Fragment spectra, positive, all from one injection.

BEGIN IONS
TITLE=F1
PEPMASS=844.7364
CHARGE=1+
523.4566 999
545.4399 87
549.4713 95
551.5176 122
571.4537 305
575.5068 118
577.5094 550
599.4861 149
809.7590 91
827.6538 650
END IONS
Best ion formula, uncertain: C53H98NO6+. Eluted at 1623 s.

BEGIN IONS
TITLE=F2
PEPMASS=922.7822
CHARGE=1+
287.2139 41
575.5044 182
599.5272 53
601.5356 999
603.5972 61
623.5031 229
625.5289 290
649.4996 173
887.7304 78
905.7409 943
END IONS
Best ion formula, uncertain: C59H104NO6+. (p = 0.56). Eluted at 1624 s.
Annotated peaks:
- 623.5031: C41H67O4+
- 601.5356: C43H69O+
- 575.5044: C37H67O4+

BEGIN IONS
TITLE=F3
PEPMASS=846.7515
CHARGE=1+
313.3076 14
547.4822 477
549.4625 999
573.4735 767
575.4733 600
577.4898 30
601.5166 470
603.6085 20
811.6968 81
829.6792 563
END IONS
Composition C53H100NO6+; not identified further. A better scan would help confirm this. Some main peaks are unassigned, so the spectrum may be mixed. Eluted at 1628 s.

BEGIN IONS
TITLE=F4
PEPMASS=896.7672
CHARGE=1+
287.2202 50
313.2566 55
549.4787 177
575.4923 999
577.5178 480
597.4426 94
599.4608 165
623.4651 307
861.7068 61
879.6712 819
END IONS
Best ion formula, uncertain: C57H102NO6+. Class: Glycerolipids. (p = 0.88). Eluted at 1628 s.
Annotated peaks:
- 577.5178: C37H69O4+
- 575.4923: C36H65NO4+•
- 287.2202: C16H31O4+

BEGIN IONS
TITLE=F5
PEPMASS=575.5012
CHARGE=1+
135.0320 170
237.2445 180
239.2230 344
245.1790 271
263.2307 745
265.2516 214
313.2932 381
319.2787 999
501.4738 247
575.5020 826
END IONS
Composition C37H67O4+; not identified further. A better scan would help confirm this. Some main peaks are unassigned, so the spectrum may be mixed. Eluted at 1631 s.

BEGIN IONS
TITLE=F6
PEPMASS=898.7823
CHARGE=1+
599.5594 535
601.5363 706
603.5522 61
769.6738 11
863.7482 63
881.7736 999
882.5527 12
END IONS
Best ion formula, uncertain: C57H104NO6+. Eluted at 1632 s.

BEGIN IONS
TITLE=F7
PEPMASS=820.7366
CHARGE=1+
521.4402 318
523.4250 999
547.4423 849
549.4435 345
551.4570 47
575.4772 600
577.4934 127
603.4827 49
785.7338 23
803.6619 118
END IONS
Best ion formula, uncertain: C51H98NO6+. A better scan would help confirm this. Some main peaks are unassigned, so the spectrum may be mixed. Eluted at 1632 s.

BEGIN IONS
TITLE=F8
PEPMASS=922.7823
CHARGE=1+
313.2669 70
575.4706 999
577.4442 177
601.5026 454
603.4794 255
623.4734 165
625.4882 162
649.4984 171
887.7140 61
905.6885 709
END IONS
Best ion formula, uncertain: C59H104NO6+. Eluted at 1633 s.

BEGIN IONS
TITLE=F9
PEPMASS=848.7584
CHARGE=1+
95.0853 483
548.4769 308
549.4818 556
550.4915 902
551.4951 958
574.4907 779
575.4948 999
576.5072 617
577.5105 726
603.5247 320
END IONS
Composition C53H100NO6+; not identified further. What was isolated is the M+2 isotope of that ion. Eluted at 1634 s.

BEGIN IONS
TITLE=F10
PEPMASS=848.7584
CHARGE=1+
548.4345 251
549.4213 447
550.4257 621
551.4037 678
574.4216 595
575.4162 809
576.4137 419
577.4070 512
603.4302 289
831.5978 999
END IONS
Best ion formula, uncertain: C53H100NO6+. What was isolated is the M+2 isotope of that ion. Eluted at 1634 s.

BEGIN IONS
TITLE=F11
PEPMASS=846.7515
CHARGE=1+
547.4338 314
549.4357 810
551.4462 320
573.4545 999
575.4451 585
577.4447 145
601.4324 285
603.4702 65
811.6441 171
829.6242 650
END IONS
Composition C53H100NO6+; not identified further. A better scan would help confirm this. Some main peaks are unassigned, so the spectrum may be mixed. Eluted at 1637 s.

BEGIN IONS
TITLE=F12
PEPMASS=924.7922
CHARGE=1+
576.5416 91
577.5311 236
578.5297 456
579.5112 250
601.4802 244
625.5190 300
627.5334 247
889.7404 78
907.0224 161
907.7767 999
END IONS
Composition C59H104NO6+; not identified further. What was isolated is the M+2 isotope of that ion. (p = 0.92). Eluted at 1637 s.

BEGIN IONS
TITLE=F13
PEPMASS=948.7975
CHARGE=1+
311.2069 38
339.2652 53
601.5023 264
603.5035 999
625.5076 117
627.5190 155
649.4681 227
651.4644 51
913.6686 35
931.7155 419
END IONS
Best ion formula, uncertain: C61H106NO6+. Eluted at 1639 s.

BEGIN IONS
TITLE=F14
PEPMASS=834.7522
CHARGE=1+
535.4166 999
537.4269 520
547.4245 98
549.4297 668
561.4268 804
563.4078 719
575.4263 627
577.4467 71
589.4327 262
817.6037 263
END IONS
Best ion formula, uncertain: C52H100NO6+. Some main peaks are unassigned, so the spectrum may be mixed. Eluted at 1639 s.

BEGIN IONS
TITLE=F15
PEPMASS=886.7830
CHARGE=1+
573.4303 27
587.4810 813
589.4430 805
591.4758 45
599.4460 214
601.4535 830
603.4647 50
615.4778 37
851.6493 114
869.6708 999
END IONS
Composition C56H104NO6+; not identified further. A better scan would help confirm this. Some main peaks are unassigned, so the spectrum may be mixed. Eluted at 1643 s.

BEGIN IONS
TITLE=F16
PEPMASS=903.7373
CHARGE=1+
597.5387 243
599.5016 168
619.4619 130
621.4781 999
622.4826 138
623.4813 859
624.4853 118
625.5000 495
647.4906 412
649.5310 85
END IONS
Composition C57H100NaO6+; not identified further. A better scan would help confirm this. Some main peaks are unassigned, so the spectrum may be mixed. Eluted at 1643 s.

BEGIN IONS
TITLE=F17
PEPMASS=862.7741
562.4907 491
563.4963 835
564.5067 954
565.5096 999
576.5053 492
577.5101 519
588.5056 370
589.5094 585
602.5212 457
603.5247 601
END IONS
Best ion formula, uncertain: C54H102NO6+. What was isolated is the M+2 isotope of that ion. Eluted at 1643 s.

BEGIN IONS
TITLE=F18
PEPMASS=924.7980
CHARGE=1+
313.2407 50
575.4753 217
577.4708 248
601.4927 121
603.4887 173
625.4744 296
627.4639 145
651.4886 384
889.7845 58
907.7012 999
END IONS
Best ion formula, uncertain: C59H106NO6+. Some main peaks are unassigned, so the spectrum may be mixed. Eluted at 1645 s.

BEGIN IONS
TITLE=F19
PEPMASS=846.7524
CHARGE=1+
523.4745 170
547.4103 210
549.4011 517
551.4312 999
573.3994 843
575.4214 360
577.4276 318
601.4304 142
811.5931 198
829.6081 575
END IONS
Best ion formula, uncertain: C53H100NO6+. Eluted at 1645 s.

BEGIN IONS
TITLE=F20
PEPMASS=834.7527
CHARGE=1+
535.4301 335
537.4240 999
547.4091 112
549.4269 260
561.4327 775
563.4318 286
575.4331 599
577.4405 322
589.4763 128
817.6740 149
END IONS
Composition C52H100NO6+; not identified further. A better scan would help confirm this. Some main peaks are unassigned, so the spectrum may be mixed. Eluted at 1647 s.

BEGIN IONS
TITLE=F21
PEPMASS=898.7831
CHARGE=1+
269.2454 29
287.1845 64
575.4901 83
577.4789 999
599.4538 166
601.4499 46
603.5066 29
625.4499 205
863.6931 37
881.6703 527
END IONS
Best ion formula, uncertain: C57H104NO6+. Eluted at 1649 s.

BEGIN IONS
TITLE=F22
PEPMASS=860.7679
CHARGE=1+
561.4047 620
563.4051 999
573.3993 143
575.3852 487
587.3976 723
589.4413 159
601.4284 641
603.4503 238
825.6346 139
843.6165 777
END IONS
Best ion formula, uncertain: C54H102NO6+. A better scan would help confirm this. Some main peaks are unassigned, so the spectrum may be mixed. Eluted at 1649 s.

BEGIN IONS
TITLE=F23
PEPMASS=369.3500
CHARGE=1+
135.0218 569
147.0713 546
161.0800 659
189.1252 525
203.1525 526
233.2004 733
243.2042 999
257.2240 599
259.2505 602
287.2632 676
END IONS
Composition C27H45+; not identified further. A better scan would help confirm this. Some main peaks are unassigned, so the spectrum may be mixed. Eluted at 1649 s.

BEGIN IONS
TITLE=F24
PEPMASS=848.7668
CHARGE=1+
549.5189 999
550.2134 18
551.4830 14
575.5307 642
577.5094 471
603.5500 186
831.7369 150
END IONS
Composition C53H102NO6+; not identified further. A better scan would help confirm this. Eluted at 1651 s.

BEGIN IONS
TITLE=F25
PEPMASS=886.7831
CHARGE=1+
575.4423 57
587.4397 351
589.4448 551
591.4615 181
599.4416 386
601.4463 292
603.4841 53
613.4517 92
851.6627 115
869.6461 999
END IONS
Composition C56H104NO6+; not identified further. A better scan would help confirm this. Some main peaks are unassigned, so the spectrum may be mixed. Eluted at 1652 s.

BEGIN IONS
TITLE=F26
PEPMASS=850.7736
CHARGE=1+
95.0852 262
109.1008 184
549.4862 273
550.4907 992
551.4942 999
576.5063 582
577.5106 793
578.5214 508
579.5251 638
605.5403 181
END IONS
Best ion formula, uncertain: C53H102NO6+. What was isolated is the M+2 isotope of that ion. Eluted at 1652 s.

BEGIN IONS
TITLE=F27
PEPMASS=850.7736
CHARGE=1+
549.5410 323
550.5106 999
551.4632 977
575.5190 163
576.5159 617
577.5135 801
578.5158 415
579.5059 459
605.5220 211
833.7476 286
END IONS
Best ion formula, uncertain: C53H102NO6+. What was isolated is the M+2 isotope of that ion. Eluted at 1653 s.

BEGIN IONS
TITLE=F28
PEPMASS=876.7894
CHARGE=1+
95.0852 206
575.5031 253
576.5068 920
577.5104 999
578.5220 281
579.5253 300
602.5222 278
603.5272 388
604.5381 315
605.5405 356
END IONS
Best ion formula, uncertain: C55H104NO6+. What was isolated is the M+2 isotope of that ion. Eluted at 1653 s.

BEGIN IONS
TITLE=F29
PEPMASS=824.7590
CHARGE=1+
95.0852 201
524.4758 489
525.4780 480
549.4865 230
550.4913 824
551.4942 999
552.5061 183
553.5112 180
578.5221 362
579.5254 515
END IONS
Best ion formula, uncertain: C51H100NO6+. What was isolated is the M+2 isotope of that ion. Eluted at 1654 s.

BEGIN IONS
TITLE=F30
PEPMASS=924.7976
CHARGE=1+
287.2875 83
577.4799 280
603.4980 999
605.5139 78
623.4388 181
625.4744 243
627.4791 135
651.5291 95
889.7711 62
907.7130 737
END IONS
Best ion formula, uncertain: C59H106NO6+. Eluted at 1656 s.

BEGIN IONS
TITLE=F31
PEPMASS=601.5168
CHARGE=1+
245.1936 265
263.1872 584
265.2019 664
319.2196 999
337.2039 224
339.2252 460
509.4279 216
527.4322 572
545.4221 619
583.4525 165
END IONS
Best ion formula, uncertain: C39H69O4+. A better scan would help confirm this. Some main peaks are unassigned, so the spectrum may be mixed. Eluted at 1658 s.

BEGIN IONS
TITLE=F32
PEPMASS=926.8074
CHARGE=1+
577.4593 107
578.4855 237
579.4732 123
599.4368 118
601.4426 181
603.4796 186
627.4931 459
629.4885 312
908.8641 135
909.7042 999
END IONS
Composition C59H106NO6+; not identified further. What was isolated is the M+2 isotope of that ion. Eluted at 1660 s.

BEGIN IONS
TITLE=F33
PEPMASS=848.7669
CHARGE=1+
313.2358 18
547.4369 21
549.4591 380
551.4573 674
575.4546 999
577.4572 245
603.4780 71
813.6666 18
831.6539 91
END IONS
Best ion formula, uncertain: C53H102NO6+. Some main peaks are unassigned, so the spectrum may be mixed. Eluted at 1661 s.

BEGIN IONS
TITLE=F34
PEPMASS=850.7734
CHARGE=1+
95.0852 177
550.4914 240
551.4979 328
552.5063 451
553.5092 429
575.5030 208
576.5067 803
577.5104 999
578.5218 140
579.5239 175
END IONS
Composition C53H102NO6+; not identified further. What was isolated is the M+2 isotope of that ion. Eluted at 1662 s.

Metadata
Mass spectrometer: LTQ Velos ETD
This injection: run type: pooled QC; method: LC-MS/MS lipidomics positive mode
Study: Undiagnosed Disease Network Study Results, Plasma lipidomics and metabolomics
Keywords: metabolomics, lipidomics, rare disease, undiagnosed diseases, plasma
